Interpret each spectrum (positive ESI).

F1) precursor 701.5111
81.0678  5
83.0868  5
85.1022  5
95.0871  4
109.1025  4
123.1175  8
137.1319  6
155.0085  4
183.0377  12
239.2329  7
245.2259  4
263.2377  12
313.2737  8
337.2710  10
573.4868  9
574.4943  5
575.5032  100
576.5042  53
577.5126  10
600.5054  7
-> [M+H]+ of C39H73O8P; a weak lead is 1-palmitoyl-2-linoleoyl-glycero-3-phosphoethanol, CCCCCC=CCC=CCCCCCCCC(=O)OC(COC(=O)CCCCCCCCCCCCCCC)COP(=O)(O)OCC or something close to it. Likely class: Glycerophospholipids. Estimated probability 0.55. RT 530 s.
Fragment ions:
  123.1175 = C9H15+
  137.1319 = C10H17+
  313.2737 = C19H37O3+
  337.2710 = C21H37O3+
  573.4868 = C37H65O4+
  575.5032 = C37H67O4+
  577.5126 = C37H69O4+
Chance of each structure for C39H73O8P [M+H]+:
  1-palmitoyl-2-linoleoyl-glycero-3-phosphoethanol, CCCCCC=CCC=CCCCCCCCC(=O)OC(COC(=O)CCCCCCCCCCCCCCC)COP(=O)(O)OCC (0.55)
  CCCCCC=CCC=CCCCCCCCC(=O)OCC(COP(=O)(O)OCC)OC(=O)CCCCCCCCCCCCCCC (0.13)
  CCCCCC=CCC=CCCCCCCCC(=O)OC(COC(=O)C(C)CCCCCCCCCCCCC)COP(=O)(O)OCC (0.03)
  not listed (0.29)

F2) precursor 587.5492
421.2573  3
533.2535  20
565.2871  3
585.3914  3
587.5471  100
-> Composition C36H72N2NaO2+; not identified further. This ion alone may not settle the call. RT 535 s.

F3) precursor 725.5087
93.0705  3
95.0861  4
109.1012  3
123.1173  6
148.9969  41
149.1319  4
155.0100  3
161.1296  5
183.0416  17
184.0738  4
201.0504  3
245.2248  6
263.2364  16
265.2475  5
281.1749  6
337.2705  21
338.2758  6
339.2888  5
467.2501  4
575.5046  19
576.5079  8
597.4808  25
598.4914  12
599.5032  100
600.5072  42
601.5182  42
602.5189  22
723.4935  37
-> Ion C41H74O8P+, likely [M+H]+ of C41H73O8P; structure open. Likely class: Glycerophospholipids. Estimated probability 0.88. RT 548 s.
Fragment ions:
  95.0861 = C7H11+
  123.1173 = C9H15+
  245.2248 = C18H29+
  263.2364 = C18H31O+
  281.1749 = C16H25O4+
  337.2705 = C21H37O3+
  339.2888 = C21H39O3+
  575.5046 = C37H67O4+
  599.5032 = C39H67O4+
  601.5182 = C39H69O4+
Chance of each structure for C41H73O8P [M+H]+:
  CCCCCC=CCC=CCCCCCCCC(=O)OCC(COP(=O)(O)OCC)OC(=O)CCCCCCCC=CCC=CCCCCC (0.30)
  CCC=CCC=CCC=CCCCCCCCCCC(=O)OC(COC(=O)CCCCCCCC=CCCCCCC)COP(=O)(O)OCC (0.07)
  CCCCC=CCC=CCCCCCCCC(=O)OCC(COP(=O)(O)OCC)OC(=O)CCCCCCCC=CCC=CCCCCCC (0.03)
  not listed (0.60)

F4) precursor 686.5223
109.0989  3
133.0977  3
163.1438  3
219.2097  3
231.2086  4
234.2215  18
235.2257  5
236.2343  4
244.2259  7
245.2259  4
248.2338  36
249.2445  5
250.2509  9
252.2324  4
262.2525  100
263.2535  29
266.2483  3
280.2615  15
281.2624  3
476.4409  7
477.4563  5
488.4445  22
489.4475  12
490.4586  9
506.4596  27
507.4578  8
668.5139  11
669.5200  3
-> Tentatively the lipid HexCer 32:2;O3 (C38H71NO9, [M+H]+). Estimated probability 0.60. RT 563 s.
Fragment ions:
  231.2086 = C17H27+
  234.2215 = C16H28N+
  244.2259 = C14H30NO2+
  248.2338 = C17H30N+
  250.2509 = C17H32N+
  262.2525 = C18H32N+
  280.2615 = C18H34NO+
  476.4409 = C31H58NO2+
  488.4445 = C32H58NO2+
  489.4475 = C29H61O5+
  490.4586 = C32H60NO2+

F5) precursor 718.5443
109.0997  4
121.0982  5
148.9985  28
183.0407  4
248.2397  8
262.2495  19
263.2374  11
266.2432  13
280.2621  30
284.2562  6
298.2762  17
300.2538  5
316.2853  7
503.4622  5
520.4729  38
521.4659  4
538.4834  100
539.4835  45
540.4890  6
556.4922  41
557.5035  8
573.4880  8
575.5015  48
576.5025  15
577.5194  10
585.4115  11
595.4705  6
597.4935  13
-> Ion C39H76NO10+, likely [M+H]+ of C39H75NO10; structure open. Estimated probability 0.90. RT 563 s.
Fragment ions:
  109.0997 = C8H13+
  262.2495 = C18H32N+
  263.2374 = C18H31O+
  280.2621 = C18H34NO+
  284.2562 = C17H34NO2+
  300.2538 = C17H34NO3+
  316.2853 = C18H38NO3+
  503.4622 = C30H63O5+
  520.4729 = C33H62NO3+
  521.4659 = C37H61O+
  538.4834 = C33H64NO4+
  539.4835 = C37H63O2+
  556.4922 = C33H66NO5+
  573.4880 = C37H65O4+
  575.5015 = C37H67O4+
  577.5194 = C37H69O4+
  595.4705 = C32H67O9+

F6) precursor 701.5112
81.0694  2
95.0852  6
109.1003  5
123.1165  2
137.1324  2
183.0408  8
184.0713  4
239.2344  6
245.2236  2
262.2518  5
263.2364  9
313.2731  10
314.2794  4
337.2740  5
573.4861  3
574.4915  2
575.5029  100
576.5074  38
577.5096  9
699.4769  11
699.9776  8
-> [M+H]+ of C39H73O8P; a weak lead is 1-palmitoyl-2-linoleoyl-glycero-3-phosphoethanol, CCCCCC=CCC=CCCCCCCCC(=O)OC(COC(=O)CCCCCCCCCCCCCCC)COP(=O)(O)OCC or something close to it. Likely class: Glycerophospholipids. Estimated probability 0.55. RT 570 s.
Fragment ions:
  95.0852 = C7H11+
  109.1003 = C8H13+
  183.0408 = C5H12O5P+
  239.2344 = C16H31O+
  263.2364 = C18H31O+
  313.2731 = C19H37O3+
  337.2740 = C21H37O3+
  575.5029 = C37H67O4+
Chance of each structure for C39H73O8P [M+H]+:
  1-palmitoyl-2-linoleoyl-glycero-3-phosphoethanol, CCCCCC=CCC=CCCCCCCCC(=O)OC(COC(=O)CCCCCCCCCCCCCCC)COP(=O)(O)OCC (0.55)
  CCCCCC=CCC=CCCCCCCCC(=O)OCC(COP(=O)(O)OCC)OC(=O)CCCCCCCCCCCCCCC (0.13)
  CCCCCC=CCC=CCCCCCCCC(=O)OC(COC(=O)C(C)CCCCCCCCCCCCC)COP(=O)(O)OCC (0.03)
  not listed (0.29)

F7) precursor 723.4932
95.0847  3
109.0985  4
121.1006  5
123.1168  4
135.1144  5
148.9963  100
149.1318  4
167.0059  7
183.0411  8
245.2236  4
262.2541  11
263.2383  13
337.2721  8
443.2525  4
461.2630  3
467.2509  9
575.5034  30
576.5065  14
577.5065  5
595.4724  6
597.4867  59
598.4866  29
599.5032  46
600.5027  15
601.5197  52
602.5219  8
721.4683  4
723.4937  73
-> [M+Na]+ of C39H73O8P; a weak lead is 1-palmitoyl-2-linoleoyl-glycero-3-phosphoethanol, CCCCCC=CCC=CCCCCCCCC(=O)OC(COC(=O)CCCCCCCCCCCCCCC)COP(=O)(O)OCC or something close to it. This ion alone may not settle the call. Estimated probability 0.61. RT 571 s.
Fragment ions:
  121.1006 = C9H13+
  148.9963 = C2H7NaO4P+
  167.0059 = C2H9NaO5P+
  467.2509 = C23H41NaO6P+
  575.5034 = C37H67O4+
  723.4937 = C39H73NaO8P+ precursor

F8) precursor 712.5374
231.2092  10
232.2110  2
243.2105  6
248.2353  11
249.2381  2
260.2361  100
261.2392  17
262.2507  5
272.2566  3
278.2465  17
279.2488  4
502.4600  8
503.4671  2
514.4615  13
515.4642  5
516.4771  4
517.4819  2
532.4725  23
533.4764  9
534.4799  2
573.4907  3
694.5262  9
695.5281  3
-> Tentatively the lipid HexCer 34:3;O3 (C40H73NO9, [M+H]+). Estimated probability 0.60. RT 573 s.
Fragment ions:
  231.2092 = C17H27+
  243.2105 = C18H27+
  248.2353 = C17H30N+
  260.2361 = C18H30N+
  262.2507 = C18H32N+
  278.2465 = C18H32NO+
  502.4600 = C33H60NO2+
  514.4615 = C34H60NO2+
  516.4771 = C34H62NO2+
  532.4725 = C34H62NO3+
  694.5262 = C40H72NO8+

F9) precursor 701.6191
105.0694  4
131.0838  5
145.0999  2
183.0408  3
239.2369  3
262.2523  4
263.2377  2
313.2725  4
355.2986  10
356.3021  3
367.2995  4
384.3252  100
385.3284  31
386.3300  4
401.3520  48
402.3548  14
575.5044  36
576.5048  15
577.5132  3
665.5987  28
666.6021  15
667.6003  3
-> Tentative composition C44H81N2O4+. Likely class: Fatty Acyls. Estimated probability 0.67. RT 576 s.
Fragment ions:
  105.0694 = C8H9+
  131.0838 = C10H11+
  313.2725 = C19H37O3+
  355.2986 = C25H39O+
  384.3252 = C26H42NO+
  401.3520 = C26H45N2O+
  575.5044 = C37H67O4+
  665.5987 = C44H77N2O2+
Chance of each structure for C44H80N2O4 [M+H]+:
  CCCCCCC(O)CCCCCCCCCCC(=O)NCc1cccc(CNC(=O)CCCCCCCCCCC(O)CCCCCC)c1 (0.28)
  CCCCCCC(O)CCCCCCCCCCC(=O)NCc1ccc(CNC(=O)CCCCCCCCCCC(O)CCCCCC)cc1 (0.17)
  CCCCCCCC(O)CCCCCCCCCC(=O)NCc1cccc(CNC(=O)CCCCCCCCCC(O)CCCCCCC)c1 (0.03)
  not listed (0.52)

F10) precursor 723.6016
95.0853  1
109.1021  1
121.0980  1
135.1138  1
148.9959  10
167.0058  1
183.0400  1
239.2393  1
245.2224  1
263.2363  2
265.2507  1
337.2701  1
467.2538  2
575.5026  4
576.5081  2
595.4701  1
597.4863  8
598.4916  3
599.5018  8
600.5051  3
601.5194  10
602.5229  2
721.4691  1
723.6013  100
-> Tentative composition C44H80N2NaO4+. This ion alone may not settle the call. Estimated probability 0.72. RT 576 s.
Fragment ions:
  95.0853 = C7H11+
  167.0058 = C4H4N2NaO4+
  263.2363 = C18H31O+
  575.5026 = C37H67O4+
  595.4701 = C37H64NaO4+
  723.6013 = C44H80N2NaO4+ precursor

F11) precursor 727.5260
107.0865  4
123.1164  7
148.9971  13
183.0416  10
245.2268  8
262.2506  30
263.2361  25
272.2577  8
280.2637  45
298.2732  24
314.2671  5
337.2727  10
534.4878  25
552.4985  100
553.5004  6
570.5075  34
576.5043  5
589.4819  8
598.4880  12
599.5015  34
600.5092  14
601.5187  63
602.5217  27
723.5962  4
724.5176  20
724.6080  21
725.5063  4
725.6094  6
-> [M+H]+ of C41H75O8P; a weak lead is CCCCCC=CCC=CCCCCCCCC(=O)OC(COC(=O)CCCCCCCC=CCCCCCCCC)COP(=O)(O)OCC or something close to it. This scan alone may not settle the call. Estimated probability 0.56. RT 578 s.
Fragment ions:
  123.1164 = C9H15+
  245.2268 = C18H29+
  263.2361 = C18H31O+
  337.2727 = C21H37O3+
  589.4819 = C37H65O5+
  599.5015 = C39H67O4+
  601.5187 = C39H69O4+
Chance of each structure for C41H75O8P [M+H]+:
  CCCCCC=CCC=CCCCCCCCC(=O)OC(COC(=O)CCCCCCCC=CCCCCCCCC)COP(=O)(O)OCC (0.56)
  CCCCCC=CCC=CCCCCCCCCCC(=O)OC(COC(=O)CCCCCCCC=CCCCCCC)COP(=O)(O)OCC (0.03)
  not listed (0.41)

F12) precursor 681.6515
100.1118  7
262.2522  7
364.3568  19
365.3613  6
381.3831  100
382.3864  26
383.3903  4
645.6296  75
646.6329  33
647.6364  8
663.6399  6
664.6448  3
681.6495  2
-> [M+H]+ of C42H84N2O4; a weak lead is CCCCCCC(O)CCCCCCCCCCC(=O)NCCCCCCNC(=O)CCCCCCCCCCC(O)CCCCCC or something close to it. Likely class: Fatty Acyls. Estimated probability 0.51. RT 579 s.
Fragment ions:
  100.1118 = C6H14N+
  262.2522 = C18H32N+
  364.3568 = C24H46NO+
  381.3831 = C24H49N2O+
  645.6296 = C42H81N2O2+
  663.6399 = C42H83N2O3+
  681.6495 = C42H85N2O4+ precursor
Chance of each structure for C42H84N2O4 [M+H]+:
  CCCCCCC(O)CCCCCCCCCCC(=O)NCCCCCCNC(=O)CCCCCCCCCCC(O)CCCCCC (0.51)
  CCCCCCCCC(O)CCCCCCCCC(=O)NCCCCCCNC(=O)CCCCCCCCC(O)CCCCCCCC (0.04)
  not listed (0.45)

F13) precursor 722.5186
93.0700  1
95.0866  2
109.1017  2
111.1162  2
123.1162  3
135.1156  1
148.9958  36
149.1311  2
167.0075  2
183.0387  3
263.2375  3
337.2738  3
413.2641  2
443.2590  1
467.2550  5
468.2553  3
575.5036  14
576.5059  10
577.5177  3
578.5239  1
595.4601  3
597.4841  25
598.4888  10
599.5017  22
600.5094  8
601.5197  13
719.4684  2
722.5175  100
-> Probably HexCer 33:2;O3, C39H73NO9, as [M+Na]+. This ion alone may not settle the call. Estimated probability 0.83. RT 583 s.
Fragment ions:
  109.1017 = C8H13+
  111.1162 = C8H15+
  123.1162 = C9H15+
  135.1156 = C10H15+
  149.1311 = C11H17+
  263.2375 = C18H31O+
  467.2550 = C23H40NaO8+
  468.2553 = C22H39NNaO8+
  575.5036 = C37H67O4+
  597.4841 = C37H66NaO4+
  599.5017 = C37H68NaO4+
  722.5175 = C39H73NNaO9+ precursor

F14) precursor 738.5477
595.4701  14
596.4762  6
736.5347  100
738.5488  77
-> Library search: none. Candidate ion formulas, none certain: C42H76NO9+ 0.22. RT 590 s.

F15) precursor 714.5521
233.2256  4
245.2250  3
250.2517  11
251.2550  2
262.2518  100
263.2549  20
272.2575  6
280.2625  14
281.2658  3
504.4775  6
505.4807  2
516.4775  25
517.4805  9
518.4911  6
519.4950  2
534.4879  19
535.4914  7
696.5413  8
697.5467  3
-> Tentatively the lipid HexCer 34:2;O3 (C40H75NO9, [M+H]+). Estimated probability 0.53. RT 593 s.
Fragment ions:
  233.2256 = C17H29+
  250.2517 = C17H32N+
  262.2518 = C18H32N+
  272.2575 = C16H34NO2+
  280.2625 = C18H34NO+
  504.4775 = C33H62NO2+
  516.4775 = C34H62NO2+
  518.4911 = C34H64NO2+
  534.4879 = C34H64NO3+
  696.5413 = C40H74NO8+

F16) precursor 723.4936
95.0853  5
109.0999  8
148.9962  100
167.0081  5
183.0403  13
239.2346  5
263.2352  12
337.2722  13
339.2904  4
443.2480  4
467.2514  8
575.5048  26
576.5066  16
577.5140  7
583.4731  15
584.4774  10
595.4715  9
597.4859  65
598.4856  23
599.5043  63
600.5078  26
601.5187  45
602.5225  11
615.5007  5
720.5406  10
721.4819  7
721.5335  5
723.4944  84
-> [M+Na]+ of C39H73O8P; a weak lead is CCCCCC=CCC=CCCCCCCCC(=O)OCC(COP(=O)(O)OCC)OC(=O)CCCCCCCCCCCCCCC or something close to it. This ion alone may not settle the call. Estimated probability 0.52. RT 602 s.
Fragment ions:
  95.0853 = C7H11+
  109.0999 = C8H13+
  148.9962 = C2H7NaO4P+
  239.2346 = C16H31O+
  443.2480 = C21H41NaO6P+
  467.2514 = C23H41NaO6P+
  575.5048 = C37H67O4+
  583.4731 = C38H63O4+
  723.4944 = C39H73NaO8P+ precursor

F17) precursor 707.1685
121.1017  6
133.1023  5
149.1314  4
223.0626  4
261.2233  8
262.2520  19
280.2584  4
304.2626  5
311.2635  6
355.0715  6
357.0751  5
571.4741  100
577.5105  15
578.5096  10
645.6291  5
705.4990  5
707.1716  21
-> Reads as siloxane background ion. This scan alone may not settle the call. Estimated probability 0.93. RT 602 s.

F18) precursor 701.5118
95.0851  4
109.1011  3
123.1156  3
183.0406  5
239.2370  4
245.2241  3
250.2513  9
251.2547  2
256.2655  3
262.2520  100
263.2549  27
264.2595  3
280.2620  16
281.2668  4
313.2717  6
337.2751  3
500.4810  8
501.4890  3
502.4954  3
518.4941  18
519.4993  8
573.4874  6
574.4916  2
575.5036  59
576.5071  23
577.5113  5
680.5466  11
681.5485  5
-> Tentative composition C39H74O8P+. Much of the strong signal is not assigned to this ion. RT 603 s.

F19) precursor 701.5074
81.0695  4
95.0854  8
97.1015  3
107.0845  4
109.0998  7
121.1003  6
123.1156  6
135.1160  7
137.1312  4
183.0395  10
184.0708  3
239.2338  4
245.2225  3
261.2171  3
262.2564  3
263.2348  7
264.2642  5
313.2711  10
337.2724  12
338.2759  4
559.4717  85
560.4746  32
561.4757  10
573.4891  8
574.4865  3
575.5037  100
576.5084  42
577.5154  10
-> [M+H]+ of C39H73O8P; a weak lead is CCCCCC=CCC=CCCCCCCCC(=O)OCC(COP(=O)(O)OCC)OC(=O)CCCCCCCCCCCCCCC or something close to it. Likely class: Glycerophospholipids. This scan alone may not settle the call. Estimated probability 0.52. RT 628 s.
Fragment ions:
  81.0695 = C6H9+
  95.0854 = C7H11+
  109.0998 = C8H13+
  121.1003 = C9H13+
  123.1156 = C9H15+
  135.1160 = C10H15+
  183.0395 = C5H12O5P+
  263.2348 = C18H31O+
  313.2711 = C19H37O3+
  337.2724 = C21H37O3+
  559.4717 = C36H63O4+
  573.4891 = C37H65O4+
  575.5037 = C37H67O4+
  577.5154 = C37H69O4+
Chance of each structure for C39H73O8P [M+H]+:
  1-palmitoyl-2-linoleoyl-glycero-3-phosphoethanol, CCCCCC=CCC=CCCCCCCCC(=O)OC(COC(=O)CCCCCCCCCCCCCCC)COP(=O)(O)OCC (0.30)
  CCCCCC=CCC=CCCCCCCCC(=O)OCC(COP(=O)(O)OCC)OC(=O)CCCCCCCCCCCCCCC (0.12)
  not listed (0.58)

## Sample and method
Source given for the study: food metagenome
MS platform: maXis
Preparation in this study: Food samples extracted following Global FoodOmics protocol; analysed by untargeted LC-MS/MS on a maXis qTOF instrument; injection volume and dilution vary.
Material: lime flesh
Method: dilution 1x
Data set: GFOP - subsets - Qemistree
